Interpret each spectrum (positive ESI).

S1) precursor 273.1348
strong (>30%): 86.0970 [C5H12N+] 127.0980 [C5H11N4+] 143.1179 147.0440 [C9H7O2+] 255.1238 [C14H15N4O+ (loss of H2O)] 273.1348 [C14H17N4O2+ precursor]
medium (5-30%): 75.0559 [C2H7N2O+] 104.0709 [C4H10NO2+] 110.0715 [C5H8N3+] 123.0442 [C7H7O2+] 130.0652 [C9H8N+] 171.1126 202.0863 [C12H12NO2+ (loss of C2H5N3)] 213.1039
Call: Ion formula C14H17N4O2+; adduct and structure open. Confidence 0.94. tR 1.6 min.

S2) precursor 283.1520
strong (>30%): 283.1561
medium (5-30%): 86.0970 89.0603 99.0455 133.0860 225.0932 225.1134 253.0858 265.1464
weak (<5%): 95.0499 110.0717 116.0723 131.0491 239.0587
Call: By mass alone: 89.0603 C4H9O2+, 86.0970 C5H12N+. Formula: undetermined. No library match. tR 1.6 min.

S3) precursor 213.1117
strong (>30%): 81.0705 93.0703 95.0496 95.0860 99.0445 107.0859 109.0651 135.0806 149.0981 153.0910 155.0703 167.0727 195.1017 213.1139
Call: Mass differences fit H2O to 195.1017, C2H4O2 to 153.0910, C5H8O4 to 81.0705. By mass alone: 155.0703 C8H11O3+, 109.0651 C7H9O+, 107.0859 C8H11+, 99.0445 C5H7O2+, 95.0860 C7H11+, 95.0496 C6H7O+, 93.0703 C7H9+, 81.0705 C6H9+. Formula: undetermined. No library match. tR 1.7 min.

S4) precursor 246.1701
strong (>30%): 86.0970 [C5H12N+] 134.0812 [C5H12NO3+] 156.0808 230.0480
medium (5-30%): 85.0290 [C4H5O2+] 120.0811 [C8H10N+] 124.0871 153.0910 [C9H13O2+ (loss of C3H11NO2)] 158.0272 183.1013 [C10H15O3+ (loss of C2H9NO)] 184.0427 202.1100 213.1122 246.1697 [C12H24NO4+ precursor]
Call: Ion formula probably C12H24NO4+. Confidence 0.75. tR 1.7 min.

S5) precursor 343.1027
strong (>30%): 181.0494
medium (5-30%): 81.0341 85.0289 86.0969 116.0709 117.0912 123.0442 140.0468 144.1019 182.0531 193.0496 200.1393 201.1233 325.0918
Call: Mass differences fit C6H10O5 to 181.0494. By mass alone: 123.0442 C7H7O2+, 117.0912 C6H13O2+, 116.0709 C5H10NO2+, 86.0969 C5H12N+, 85.0289 C4H5O2+, 81.0341 C5H5O+. Formula: undetermined. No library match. tR 1.6 min.

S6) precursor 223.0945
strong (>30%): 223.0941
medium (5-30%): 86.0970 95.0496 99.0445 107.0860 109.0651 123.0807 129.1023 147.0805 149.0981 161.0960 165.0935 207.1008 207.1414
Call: By mass alone: 129.1023 C6H13N2O+, 109.0651 C7H9O+, 107.0860 C8H11+, 99.0445 C5H7O2+, 95.0496 C6H7O+, 86.0970 C5H12N+. Formula: undetermined. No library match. tR 1.6 min.

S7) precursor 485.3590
strong (>30%): 102.0918 [C5H12NO+] 485.3585 [C26H49N2O6+ precursor]
medium (5-30%): 84.0450 [C4H6NO+] 84.0814 [C5H10N+] 86.0970 [C5H12N+] 103.0951 123.1171 [C9H15+] 128.1071 [C7H14NO+] 184.1693 [C11H22NO+] 302.1958 [C15H28NO5+]
weak (<5%): 116.0707 [C5H10NO2+] 129.1024 [C6H13N2O+]
Call: Tentatively CC1(C)CC(OC(=O)CCC(=O)OC2CC(C)(C)N(CCO)C(C)(C)C2)CC(C)(C)N1CCO (C26H48N2O6, [M+H]+). Confidence 0.70. tR 1.6 min.
Chance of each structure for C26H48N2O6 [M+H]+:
CC1(C)CC(OC(=O)CCC(=O)OC2CC(C)(C)N(CCO)C(C)(C)C2)CC(C)(C)N1CCO (0.70)
CCON1C(C)(C)CC(OC(=O)CCC(=O)OC2CC(C)(C)N(OCC)C(C)(C)C2)CC1(C)C (0.04)
none of these (0.26)

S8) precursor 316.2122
strong (>30%): 102.0917 [C5H12NO+] 316.2115 [C16H30NO5+ precursor]
medium (5-30%): 81.0704 [C6H9+] 103.0949 116.0708 [C5H10NO2+] 123.1169 [C9H15+] 173.1283 200.1028
weak (<5%): 86.0969 [C5H12N+] 115.0391 [C5H7O3+] 128.1070 [C7H14NO+]
Call: C16H30NO5+; most likely C16H29NO5 as [M+H]+. No structure assigned. Likely class: Fatty Acyls. Confidence 0.90. tR 1.6 min.
Chance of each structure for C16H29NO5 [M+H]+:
COC(=O)CCC(=O)OCCN1C(C)(C)CC(O)CC1(C)C (0.11)
CC1(C)CC(OC(=O)CCCC(=O)O)CC(C)(C)N1CCO (in silico) (0.03)
COC(=O)CCC(=O)OC1CC(C)(C)N(CCO)C(C)(C)C1 (in silico) (0.03)
none of these (0.83)

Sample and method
Listed for the study as a whole: Homo sapiens, environmental samples
Mass spectrometer: Orbitrap (Q-Exactive)
Study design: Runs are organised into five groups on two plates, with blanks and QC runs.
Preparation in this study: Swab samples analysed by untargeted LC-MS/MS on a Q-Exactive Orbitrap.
Sample metadata: material: swab
